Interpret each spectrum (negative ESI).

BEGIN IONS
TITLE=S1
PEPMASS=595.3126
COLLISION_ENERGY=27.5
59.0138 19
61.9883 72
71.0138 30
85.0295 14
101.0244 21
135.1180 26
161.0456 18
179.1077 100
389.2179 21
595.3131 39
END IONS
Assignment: Best ion formula, uncertain: C31H47O11-.

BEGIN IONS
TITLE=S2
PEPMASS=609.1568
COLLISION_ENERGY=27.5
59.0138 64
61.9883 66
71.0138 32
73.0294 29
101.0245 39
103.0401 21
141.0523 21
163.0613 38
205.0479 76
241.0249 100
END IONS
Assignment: Fragments with one fitting formula: 163.0613 C6H11O5-, 103.0401 C4H7O3-, 101.0245 C4H5O3-, 73.0294 C3H5O2-, 71.0138 C3H3O2-, 59.0138 C2H3O2-.

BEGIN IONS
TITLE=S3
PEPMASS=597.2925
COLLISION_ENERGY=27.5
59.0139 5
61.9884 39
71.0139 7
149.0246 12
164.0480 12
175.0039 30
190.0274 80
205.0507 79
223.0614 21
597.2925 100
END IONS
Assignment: Fragments with one fitting formula: 71.0139 C3H3O2-, 59.0139 C2H3O2-.

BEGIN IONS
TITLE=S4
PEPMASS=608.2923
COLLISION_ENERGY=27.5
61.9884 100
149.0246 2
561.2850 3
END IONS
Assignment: Formula candidates: C27H46NO14- (84% of fragment height).

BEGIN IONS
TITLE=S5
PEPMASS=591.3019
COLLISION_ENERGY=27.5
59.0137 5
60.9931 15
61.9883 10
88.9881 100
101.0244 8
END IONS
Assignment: Fragments with one fitting formula: 101.0244 C4H5O3-. Formula candidates: C33H43N4O4S- (88% of fragment height).

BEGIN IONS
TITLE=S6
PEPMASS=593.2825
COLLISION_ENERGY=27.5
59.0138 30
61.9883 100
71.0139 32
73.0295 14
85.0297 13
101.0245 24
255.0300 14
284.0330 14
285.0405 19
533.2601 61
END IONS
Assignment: The ion is C27H45O14-.

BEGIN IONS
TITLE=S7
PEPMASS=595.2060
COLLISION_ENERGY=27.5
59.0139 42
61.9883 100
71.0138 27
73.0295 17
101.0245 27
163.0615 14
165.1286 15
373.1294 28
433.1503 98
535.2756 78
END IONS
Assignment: Fragments with one fitting formula: 165.1286 C11H17O-, 163.0615 C6H11O5-, 101.0245 C4H5O3-, 73.0295 C3H5O2-, 71.0138 C3H3O2-, 59.0139 C2H3O2-.

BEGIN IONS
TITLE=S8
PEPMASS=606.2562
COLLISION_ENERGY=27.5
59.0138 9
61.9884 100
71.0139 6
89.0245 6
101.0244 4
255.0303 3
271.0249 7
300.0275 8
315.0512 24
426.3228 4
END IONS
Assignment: Fragments with one fitting formula: 89.0245 C3H5O3-, 71.0139 C3H3O2-, 59.0138 C2H3O2-. Formula candidates: C30H40NO12- (90% of fragment height).

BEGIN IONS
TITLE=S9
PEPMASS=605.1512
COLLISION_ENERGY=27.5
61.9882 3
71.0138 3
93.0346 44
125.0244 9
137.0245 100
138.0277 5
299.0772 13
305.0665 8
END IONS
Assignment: Likely formula C28H30O15 ([M-H]-, ion C28H29O15-).

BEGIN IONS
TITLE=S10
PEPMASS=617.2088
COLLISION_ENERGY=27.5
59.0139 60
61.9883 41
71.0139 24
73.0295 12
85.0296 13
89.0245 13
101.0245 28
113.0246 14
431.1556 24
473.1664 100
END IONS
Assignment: Best ion formula, uncertain: C27H37O16-.

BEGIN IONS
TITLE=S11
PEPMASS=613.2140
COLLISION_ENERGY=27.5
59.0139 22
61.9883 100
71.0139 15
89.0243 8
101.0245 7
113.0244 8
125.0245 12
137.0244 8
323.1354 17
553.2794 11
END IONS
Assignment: Fragments with one fitting formula: 137.0244 C7H5O3-, 125.0245 C6H5O3-, 113.0244 C5H5O3-, 101.0245 C4H5O3-, 89.0243 C3H5O3-, 71.0139 C3H3O2-, 59.0139 C2H3O2-.

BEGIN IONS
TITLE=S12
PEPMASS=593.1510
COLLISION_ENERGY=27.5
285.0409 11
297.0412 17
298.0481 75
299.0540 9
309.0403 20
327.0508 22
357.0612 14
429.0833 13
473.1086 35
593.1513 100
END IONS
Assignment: Peaks explained: 309.0403 C17H9O6-, 297.0412 C16H9O6-. [M-H]- of C27H30O15; a weak lead is Orientin 2''-O-rhamnoside, CC1OC(OC2C(c3c(O)cc(O)c4c(=O)cc(-c5ccc(O)c(O)c5)oc34)OC(CO)C(O)C2O)C(O)C(O)C1O or something close to it. Class: Flavonoids.
Possible structures for C27H30O15 [M-H]- (probability): Orientin 2''-O-rhamnoside, CC1OC(OC2C(c3c(O)cc(O)c4c(=O)cc(-c5ccc(O)c(O)c5)oc34)OC(CO)C(O)C2O)C(O)C(O)C1O, p=0.38; 2''-O-rhamnosylisoorietin, CC1OC(OC2C(c3c(O)cc4oc(-c5ccc(O)c(O)c5)cc(=O)c4c3O)OC(CO)C(O)C2O)C(O)C(O)C1O, p=0.08; something else, p=0.54

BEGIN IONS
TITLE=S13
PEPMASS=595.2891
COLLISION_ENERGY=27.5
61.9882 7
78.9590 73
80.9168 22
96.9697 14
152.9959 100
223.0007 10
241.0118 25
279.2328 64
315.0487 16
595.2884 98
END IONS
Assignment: Probably LPI 18:2, C27H49O12P, as [M-H]-.

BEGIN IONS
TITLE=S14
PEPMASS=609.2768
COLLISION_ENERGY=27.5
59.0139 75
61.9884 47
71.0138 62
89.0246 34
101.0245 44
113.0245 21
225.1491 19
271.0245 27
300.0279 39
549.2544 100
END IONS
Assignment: Fragments: 71.0138 C3H3O2-, 59.0139 C2H3O2-. The ion is C27H45O15-.

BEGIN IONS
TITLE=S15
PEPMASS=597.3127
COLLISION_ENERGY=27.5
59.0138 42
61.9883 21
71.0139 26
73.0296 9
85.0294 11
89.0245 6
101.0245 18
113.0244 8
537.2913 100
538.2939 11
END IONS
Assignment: Fragments with one fitting formula: 113.0244 C5H5O3-, 101.0245 C4H5O3-, 89.0245 C3H5O3-, 85.0294 C4H5O2-, 73.0296 C3H5O2-, 71.0139 C3H3O2-, 59.0138 C2H3O2-.

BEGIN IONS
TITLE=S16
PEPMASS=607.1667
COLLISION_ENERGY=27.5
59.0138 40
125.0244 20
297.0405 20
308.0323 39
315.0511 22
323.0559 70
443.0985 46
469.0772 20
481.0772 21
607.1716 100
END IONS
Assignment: The ion is C28H31O15-.

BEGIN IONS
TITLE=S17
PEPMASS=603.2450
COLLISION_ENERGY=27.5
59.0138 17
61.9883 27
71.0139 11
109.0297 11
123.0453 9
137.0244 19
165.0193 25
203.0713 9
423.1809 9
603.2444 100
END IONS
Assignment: Fragments with one fitting formula: 165.0193 C8H5O4-, 137.0244 C7H5O3-, 123.0453 C7H7O2-, 109.0297 C6H5O2-, 71.0139 C3H3O2-, 59.0138 C2H3O2-. Often a marker: 137.0244 (hydroxybenzoate); isomers are possible.

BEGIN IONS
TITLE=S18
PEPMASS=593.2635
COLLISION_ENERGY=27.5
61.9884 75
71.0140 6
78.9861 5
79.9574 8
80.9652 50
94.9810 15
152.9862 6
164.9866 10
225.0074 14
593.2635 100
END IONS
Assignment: The ion is C27H45O12S-.

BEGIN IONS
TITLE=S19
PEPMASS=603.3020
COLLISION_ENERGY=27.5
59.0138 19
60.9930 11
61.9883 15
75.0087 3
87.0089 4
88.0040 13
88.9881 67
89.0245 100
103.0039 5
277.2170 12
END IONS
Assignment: Fragments with one fitting formula: 89.0245 C3H5O3-, 59.0138 C2H3O2-. Often a marker: 89.0245 (lactate); isomers are possible.

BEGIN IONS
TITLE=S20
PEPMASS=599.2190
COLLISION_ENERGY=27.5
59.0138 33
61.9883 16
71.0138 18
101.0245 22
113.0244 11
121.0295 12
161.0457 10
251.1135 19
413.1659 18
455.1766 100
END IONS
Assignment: Main product ions: 251.1135 C10H19O7-, 101.0245 C4H5O3-, 59.0138 C2H3O2-. Best ion formula, uncertain: C24H39O17-.

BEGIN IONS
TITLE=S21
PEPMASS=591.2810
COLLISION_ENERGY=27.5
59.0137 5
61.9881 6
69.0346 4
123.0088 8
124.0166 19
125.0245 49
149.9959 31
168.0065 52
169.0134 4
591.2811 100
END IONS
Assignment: Best ion formula, uncertain: C31H43O11-.

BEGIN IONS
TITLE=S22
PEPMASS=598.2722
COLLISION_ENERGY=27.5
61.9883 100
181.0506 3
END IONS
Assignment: Formula candidates: C25H44NO15- (85% of fragment height).

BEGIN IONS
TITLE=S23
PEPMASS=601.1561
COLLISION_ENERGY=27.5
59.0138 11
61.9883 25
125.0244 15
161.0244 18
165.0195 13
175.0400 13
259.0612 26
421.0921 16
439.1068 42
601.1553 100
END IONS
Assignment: Fragments with one fitting formula: 125.0244 C6H5O3-, 59.0138 C2H3O2-.

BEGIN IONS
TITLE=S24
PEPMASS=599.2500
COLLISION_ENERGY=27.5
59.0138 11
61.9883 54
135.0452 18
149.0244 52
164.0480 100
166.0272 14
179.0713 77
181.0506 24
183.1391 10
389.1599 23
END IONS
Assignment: Fragments with one fitting formula: 149.0244 C8H5O3-, 59.0138 C2H3O2-.

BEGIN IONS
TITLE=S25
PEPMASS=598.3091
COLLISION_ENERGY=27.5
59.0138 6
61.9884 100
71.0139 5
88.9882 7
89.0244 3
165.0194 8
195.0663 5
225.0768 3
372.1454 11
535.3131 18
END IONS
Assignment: Fragments with one fitting formula: 165.0194 C8H5O4-, 59.0138 C2H3O2-.

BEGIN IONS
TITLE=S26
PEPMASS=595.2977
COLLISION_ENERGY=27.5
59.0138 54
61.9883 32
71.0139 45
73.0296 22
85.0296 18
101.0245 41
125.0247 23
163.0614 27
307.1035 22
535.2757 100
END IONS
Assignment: Best ion formula, uncertain: C27H47O14-.

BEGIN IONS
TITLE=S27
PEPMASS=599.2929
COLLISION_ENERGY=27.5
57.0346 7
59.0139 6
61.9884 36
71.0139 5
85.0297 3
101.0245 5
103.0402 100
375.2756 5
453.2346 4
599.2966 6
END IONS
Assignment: Fragments with one fitting formula: 103.0402 C4H7O3-, 71.0139 C3H3O2-, 59.0139 C2H3O2-, 57.0346 C3H5O-. Formula candidates: C27H43N4O11- (97% of fragment height).

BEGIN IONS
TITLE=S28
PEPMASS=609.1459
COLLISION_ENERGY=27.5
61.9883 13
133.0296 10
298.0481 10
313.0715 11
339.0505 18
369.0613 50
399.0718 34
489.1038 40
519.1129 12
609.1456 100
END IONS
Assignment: Fragments: 489.1038 C23H21O12-, 133.0296 C8H5O2-. The ion is C27H29O16-.

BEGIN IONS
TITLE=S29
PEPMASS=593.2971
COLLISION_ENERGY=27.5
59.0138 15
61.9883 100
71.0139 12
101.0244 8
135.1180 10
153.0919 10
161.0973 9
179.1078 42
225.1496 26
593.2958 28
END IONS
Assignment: Fragments with one fitting formula: 161.0973 C11H13O-, 135.1180 C10H15-, 101.0244 C4H5O3-, 71.0139 C3H3O2-, 59.0138 C2H3O2-.

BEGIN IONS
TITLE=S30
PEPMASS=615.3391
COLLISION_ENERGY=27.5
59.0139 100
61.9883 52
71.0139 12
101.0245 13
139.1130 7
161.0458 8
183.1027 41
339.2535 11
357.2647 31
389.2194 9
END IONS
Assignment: Fragments with one fitting formula: 161.0458 C6H9O5-, 139.1130 C9H15O-, 101.0245 C4H5O3-, 71.0139 C3H3O2-, 59.0139 C2H3O2-.

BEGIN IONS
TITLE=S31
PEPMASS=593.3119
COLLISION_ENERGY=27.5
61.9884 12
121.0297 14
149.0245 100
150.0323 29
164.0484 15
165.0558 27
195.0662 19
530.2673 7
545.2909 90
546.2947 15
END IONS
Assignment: Fragments with one fitting formula: 149.0245 C8H5O3-. Formula candidates: C27H49N2O10S- (92% of fragment height).

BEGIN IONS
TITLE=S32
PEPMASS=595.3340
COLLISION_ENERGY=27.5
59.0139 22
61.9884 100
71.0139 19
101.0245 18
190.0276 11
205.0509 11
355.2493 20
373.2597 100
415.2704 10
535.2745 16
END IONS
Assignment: Losses from the precursor: C6H12O6 to 415.2704. Fragments with one fitting formula: 101.0245 C4H5O3-, 71.0139 C3H3O2-, 59.0139 C2H3O2-.

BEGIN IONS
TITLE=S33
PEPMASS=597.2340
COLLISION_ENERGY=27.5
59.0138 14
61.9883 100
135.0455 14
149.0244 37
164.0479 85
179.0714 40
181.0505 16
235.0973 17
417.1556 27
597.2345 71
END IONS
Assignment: The ion is C32H37O11-. Class: Furanoid lignans.

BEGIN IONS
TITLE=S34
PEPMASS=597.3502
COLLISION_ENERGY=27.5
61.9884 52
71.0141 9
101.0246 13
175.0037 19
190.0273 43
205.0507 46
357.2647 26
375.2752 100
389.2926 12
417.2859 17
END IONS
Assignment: Fragments with one fitting formula: 101.0246 C4H5O3-, 71.0141 C3H3O2-. Formula candidates: C29H49N4O9- (100% of fragment height).

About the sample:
Study organism: Laurus nobilis
Instrument: Q Exactive
Study: Reference metabolome of Laurus nobilis, several tissues, redundant spectra removed
